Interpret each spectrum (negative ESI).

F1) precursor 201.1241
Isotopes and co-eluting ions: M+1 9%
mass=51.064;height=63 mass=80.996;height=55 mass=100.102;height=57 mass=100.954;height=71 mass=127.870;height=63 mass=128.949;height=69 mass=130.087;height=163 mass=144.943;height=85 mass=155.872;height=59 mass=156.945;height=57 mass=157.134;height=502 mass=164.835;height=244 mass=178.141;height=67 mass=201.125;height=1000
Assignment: Ion C9H17N2O3-, likely [M-H]- of C9H18N2O3; structure open. Observed at 2.1 min. Collision energy 30.

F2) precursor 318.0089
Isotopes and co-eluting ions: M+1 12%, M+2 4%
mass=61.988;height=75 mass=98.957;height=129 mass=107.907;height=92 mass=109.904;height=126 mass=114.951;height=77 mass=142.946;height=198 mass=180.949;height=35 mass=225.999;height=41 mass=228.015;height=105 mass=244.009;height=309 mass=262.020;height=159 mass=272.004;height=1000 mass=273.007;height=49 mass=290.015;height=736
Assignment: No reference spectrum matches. Ranked ion formulas (unconfirmed): C10H8NO11- 0.72. Assuming C10H8NO11-: peaks explained: 290.015 C9H8NO10-, 272.004 C9H6NO9-, 262.020 C8H8NO9-, 244.009 C8H6NO8-, 228.015 C8H6NO7-. Precursor loses CO to 290.015, CH2O2 to 272.004, C2H2O3 to 244.009. Observed at 1.9 min. Collision energy 30.

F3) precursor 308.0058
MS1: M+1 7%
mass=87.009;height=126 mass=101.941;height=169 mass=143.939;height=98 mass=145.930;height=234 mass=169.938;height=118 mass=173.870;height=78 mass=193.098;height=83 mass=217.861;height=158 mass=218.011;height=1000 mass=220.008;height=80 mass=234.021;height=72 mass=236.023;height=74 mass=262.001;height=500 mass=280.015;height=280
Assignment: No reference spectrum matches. No formula scored well. Precursor loses CH2O2 to 262.001. Observed at 1.9 min. Collision energy 30.

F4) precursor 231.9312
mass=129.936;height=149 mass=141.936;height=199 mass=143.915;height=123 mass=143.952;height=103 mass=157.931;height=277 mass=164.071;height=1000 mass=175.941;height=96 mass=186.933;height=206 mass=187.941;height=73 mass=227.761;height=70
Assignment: Reads as inorganic or metal-containing ion. Confidence 0.80. Observed at 1.9 min. Collision energy 30.

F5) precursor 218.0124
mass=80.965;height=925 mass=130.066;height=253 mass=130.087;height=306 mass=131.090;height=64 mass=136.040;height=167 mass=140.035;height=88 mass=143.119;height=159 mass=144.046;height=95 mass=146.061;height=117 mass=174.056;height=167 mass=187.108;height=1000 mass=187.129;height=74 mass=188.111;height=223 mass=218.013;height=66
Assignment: Ion formula C7H8NO5S-; adduct and structure open. This scan alone may not settle the call. Some main peaks are unassigned, so the spectrum may be mixed. Observed at 1.8 min. Collision energy 30.

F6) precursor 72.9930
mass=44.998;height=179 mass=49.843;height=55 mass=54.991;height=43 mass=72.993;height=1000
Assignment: Ion formula C2HO3-; adduct and structure open. Confidence 1.00. Observed at 2.0 min. Collision energy 30.
Peaks:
- 44.998 CHO2- (loss of CO)
- 72.993 C2HO3- precursor
Ranked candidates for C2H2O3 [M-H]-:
- glyoxylate, O=CC(=O)O 0.21
- none of these 0.79

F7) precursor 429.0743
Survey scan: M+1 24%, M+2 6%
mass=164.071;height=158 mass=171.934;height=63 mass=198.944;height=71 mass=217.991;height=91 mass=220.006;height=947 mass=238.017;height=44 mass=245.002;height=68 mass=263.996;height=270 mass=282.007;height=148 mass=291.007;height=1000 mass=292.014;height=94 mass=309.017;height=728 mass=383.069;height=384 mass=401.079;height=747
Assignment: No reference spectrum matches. No formula scored well. Precursor loses CO to 401.079, CH2O2 to 383.069. Observed at 1.8 min. Collision energy 30.

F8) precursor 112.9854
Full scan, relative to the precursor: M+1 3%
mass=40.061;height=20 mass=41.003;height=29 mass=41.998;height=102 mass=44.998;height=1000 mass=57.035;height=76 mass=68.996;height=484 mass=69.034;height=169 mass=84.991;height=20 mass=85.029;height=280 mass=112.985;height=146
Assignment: Ion C2F3O2-, likely [M-H]- of C2HF3O2; structure open. Some main peaks are unassigned, so the spectrum may be mixed. Observed at 1.9 min. Collision energy 30.

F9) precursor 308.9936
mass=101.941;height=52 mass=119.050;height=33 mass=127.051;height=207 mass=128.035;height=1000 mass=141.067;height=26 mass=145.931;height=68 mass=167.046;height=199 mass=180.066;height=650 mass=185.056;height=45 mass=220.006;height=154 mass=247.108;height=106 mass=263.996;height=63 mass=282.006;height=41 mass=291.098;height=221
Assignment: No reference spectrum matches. No formula scored well. The spectrum may be mixed. Observed at 1.9 min. Collision energy 30.

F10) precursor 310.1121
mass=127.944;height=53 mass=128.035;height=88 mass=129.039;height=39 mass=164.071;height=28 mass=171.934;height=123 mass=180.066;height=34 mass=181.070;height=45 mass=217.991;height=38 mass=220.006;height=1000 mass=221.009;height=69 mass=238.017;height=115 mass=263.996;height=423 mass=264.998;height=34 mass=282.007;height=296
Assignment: Ion formula C14H17N2O6-; adduct and structure open. The selected precursor is its M+1 isotope peak. The spectrum may be mixed. Observed at 1.9 min. Collision energy 30.

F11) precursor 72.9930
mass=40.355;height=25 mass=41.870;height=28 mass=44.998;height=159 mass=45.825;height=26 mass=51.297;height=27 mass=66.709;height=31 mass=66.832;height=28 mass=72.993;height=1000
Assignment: Ion formula C2HO3-; adduct and structure open. This scan alone may not settle the call. Observed at 2.1 min. Collision energy 30.

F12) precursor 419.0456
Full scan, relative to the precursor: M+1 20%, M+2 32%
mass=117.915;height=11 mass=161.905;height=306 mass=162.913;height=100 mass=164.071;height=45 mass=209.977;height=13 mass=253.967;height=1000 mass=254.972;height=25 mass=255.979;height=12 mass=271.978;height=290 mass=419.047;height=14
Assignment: Reads as inorganic or metal-containing ion. Confidence 0.80. Observed at 1.8 min. Collision energy 30.

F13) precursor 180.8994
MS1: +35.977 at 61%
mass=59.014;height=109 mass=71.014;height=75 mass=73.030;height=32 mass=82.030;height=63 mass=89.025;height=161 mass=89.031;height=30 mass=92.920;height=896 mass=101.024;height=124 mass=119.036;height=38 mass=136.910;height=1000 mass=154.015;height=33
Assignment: Reads as inorganic or metal-containing ion. Confidence 0.80. Observed at 2.1 min. Collision energy 30.

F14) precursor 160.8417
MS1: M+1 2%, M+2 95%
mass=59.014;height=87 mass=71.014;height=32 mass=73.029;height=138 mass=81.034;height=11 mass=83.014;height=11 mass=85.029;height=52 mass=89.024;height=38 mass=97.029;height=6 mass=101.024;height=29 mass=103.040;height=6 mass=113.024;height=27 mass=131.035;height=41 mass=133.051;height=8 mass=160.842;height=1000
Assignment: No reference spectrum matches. No formula scored well. Observed at 2.0 min. Collision energy 30.

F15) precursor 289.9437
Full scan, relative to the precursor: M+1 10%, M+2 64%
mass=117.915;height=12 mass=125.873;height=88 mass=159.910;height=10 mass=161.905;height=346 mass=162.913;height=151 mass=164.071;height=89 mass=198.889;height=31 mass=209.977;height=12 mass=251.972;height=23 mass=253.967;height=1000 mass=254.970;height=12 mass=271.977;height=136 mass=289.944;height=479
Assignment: Reads as inorganic or metal-containing ion. Confidence 0.80. Observed at 1.8 min. Collision energy 30.

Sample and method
Species: Mus musculus
Mass spectrometer: Thermo Orbitrap Exploris 120
Treatment: sodium fluoride (gavage)
Strain: C57BL/6J
Material: ileal contents
Time: 8 weeks
Dose: 24 mg/kg
Extract: 80% methanol-water
Project: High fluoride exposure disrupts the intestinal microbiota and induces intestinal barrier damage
